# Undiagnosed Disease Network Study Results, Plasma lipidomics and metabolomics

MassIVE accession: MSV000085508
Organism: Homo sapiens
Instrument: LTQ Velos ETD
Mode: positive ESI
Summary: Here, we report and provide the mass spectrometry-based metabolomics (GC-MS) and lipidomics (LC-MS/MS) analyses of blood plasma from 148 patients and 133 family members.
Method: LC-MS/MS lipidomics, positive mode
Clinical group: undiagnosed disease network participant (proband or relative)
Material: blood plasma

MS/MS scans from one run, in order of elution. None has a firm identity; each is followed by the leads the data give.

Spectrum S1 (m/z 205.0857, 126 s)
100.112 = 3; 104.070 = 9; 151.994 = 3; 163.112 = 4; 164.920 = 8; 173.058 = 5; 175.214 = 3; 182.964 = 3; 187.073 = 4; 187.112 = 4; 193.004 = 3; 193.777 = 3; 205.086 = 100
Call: Best ion formula, uncertain: C12H13O3+. A better scan would help confirm this.

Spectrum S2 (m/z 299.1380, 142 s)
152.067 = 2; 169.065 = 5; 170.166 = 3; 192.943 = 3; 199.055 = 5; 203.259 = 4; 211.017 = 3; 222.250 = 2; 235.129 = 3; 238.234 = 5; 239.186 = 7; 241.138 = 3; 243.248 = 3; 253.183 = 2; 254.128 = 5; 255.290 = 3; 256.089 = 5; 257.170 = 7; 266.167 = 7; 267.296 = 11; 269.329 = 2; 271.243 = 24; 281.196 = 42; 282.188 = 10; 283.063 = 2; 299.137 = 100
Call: Best ion formula, uncertain: C17H19N2O3+. A better scan would help confirm this.

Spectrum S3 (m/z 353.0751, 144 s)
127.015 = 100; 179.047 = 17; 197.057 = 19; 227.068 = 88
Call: C9H23O10P2+; most likely C9H22O10P2 as [M+H]+. No structure assigned. (p = 0.83).
Peak assignments: 127.015: C2H8O4P+; 179.047: C6H12O4P+; 197.057: C6H14O5P+; 227.068: C7H16O6P+
Candidates for C9H22O10P2 [M+H]+, with the chance of each: COP(=O)(OC)OCC(CO)(CO)COP(=O)(OC)OC (in silico) 0.18; other 0.82

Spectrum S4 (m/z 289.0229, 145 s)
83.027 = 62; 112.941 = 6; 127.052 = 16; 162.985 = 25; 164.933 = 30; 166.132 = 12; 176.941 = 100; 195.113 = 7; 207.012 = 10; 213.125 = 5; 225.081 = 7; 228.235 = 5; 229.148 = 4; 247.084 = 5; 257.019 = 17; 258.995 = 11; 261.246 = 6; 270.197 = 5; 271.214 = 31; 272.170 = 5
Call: Composition C7H15O8P2+; not identified further. A better scan would help confirm this. Some main peaks are unassigned, so the spectrum may be mixed.

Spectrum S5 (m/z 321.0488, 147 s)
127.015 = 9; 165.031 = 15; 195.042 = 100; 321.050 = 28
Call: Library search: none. Candidate ion formulas, none certain: C8H19O9P2+ (100% of fragment height). If right, neutral C8H18O9P2, [M+H]+. If C8H19O9P2+: fragment formulas: 195.042 C6H12O5P+, 165.031 C5H10O4P+, 127.015 C2H8O4P+.

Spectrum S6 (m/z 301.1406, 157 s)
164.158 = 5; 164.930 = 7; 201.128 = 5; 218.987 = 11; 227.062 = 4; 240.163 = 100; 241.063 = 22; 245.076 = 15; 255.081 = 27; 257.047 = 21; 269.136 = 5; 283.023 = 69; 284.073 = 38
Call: Best ion formula, uncertain: C16H22NaO4+. Another ion of the same compound would help confirm this. Some main peaks are unassigned, so the spectrum may be mixed.

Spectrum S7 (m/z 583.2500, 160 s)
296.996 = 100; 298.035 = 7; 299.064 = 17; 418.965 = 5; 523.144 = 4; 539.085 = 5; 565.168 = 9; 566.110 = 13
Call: Best ion formula, uncertain: C30H40NaO10+. A better scan would help confirm this.

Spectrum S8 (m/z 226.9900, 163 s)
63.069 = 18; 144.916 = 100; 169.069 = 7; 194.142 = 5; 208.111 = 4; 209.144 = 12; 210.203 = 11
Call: Reads as inorganic or metal-containing ion. A better scan would help confirm this. (p = 0.78)

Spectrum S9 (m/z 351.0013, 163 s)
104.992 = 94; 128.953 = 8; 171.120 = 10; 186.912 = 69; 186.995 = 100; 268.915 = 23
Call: Probably not a sample metabolite as such: salt cluster ion, C8H12O8Na5+. (p = 0.97)

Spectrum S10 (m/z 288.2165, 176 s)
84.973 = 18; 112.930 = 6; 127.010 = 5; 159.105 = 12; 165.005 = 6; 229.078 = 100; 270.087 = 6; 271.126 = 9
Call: Best ion formula, uncertain: C15H30NO4+. A better scan would help confirm this. Some main peaks are unassigned, so the spectrum may be mixed.

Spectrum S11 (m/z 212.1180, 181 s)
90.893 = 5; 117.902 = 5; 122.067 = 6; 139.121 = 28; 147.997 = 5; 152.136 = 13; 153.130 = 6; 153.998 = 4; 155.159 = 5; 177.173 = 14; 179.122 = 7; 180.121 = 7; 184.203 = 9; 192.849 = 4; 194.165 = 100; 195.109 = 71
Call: Best ion formula, uncertain: C13H14N3+. A better scan would help confirm this. Some main peaks are unassigned, so the spectrum may be mixed.

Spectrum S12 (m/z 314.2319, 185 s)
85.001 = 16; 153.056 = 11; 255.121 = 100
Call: Composition C17H32NO4+; not identified further. A better scan would help confirm this. Some main peaks are unassigned, so the spectrum may be mixed.

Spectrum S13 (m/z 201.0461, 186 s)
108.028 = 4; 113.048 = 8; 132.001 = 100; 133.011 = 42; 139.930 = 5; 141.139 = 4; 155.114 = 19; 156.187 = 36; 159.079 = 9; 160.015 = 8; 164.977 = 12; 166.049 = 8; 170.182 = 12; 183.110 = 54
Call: Composition C13H10Cl+; not identified further. A better scan would help confirm this. Some main peaks are unassigned, so the spectrum may be mixed.

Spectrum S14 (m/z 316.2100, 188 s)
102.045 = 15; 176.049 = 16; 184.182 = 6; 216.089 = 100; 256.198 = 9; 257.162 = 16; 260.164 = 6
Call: Composition C16H30NO5+; not identified further. A better scan would help confirm this.

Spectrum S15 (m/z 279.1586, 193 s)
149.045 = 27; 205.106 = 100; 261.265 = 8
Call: Composition C16H23O4+; not identified further. A better scan would help confirm this. Some main peaks are unassigned, so the spectrum may be mixed.

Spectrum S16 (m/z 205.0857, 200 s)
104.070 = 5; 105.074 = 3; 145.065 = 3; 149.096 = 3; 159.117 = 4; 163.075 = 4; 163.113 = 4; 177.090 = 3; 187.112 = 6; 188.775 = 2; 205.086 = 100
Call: Composition C12H13O3+; not identified further. A better scan would help confirm this.

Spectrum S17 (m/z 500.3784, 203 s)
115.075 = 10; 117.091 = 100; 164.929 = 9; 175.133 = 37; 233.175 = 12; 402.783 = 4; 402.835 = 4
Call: [M+NH4]+ of C24H50O9, probably PPG (8), CC(O)COC(C)COC(C)COC(C)COC(C)COC(C)COC(C)COC(C)CO. Class: Organooxygen compounds. (p = 0.78).
Peak assignments: 115.075: C6H11O2+; 117.091: C6H13O2+; 175.133: C9H19O3+; 233.175: C12H25O4+
Candidates for C24H50O9 [M+NH4]+, with the chance of each: PPG (8), CC(O)COC(C)COC(C)COC(C)COC(C)COC(C)COC(C)COC(C)CO 0.78; other 0.22

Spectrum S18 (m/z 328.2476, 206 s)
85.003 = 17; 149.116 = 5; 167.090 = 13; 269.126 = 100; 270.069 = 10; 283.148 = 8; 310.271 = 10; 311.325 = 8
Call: Composition C18H34NO4+; not identified further. A better scan would help confirm this. Some main peaks are unassigned, so the spectrum may be mixed.

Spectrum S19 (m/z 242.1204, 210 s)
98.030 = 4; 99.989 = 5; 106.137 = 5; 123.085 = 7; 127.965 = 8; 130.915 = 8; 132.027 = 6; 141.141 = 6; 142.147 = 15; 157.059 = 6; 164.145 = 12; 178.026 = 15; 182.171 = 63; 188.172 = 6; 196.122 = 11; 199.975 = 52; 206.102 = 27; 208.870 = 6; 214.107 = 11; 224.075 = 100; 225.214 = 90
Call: Best ion formula, uncertain: C12H20NO2S+. A better scan would help confirm this. Some main peaks are unassigned, so the spectrum may be mixed.
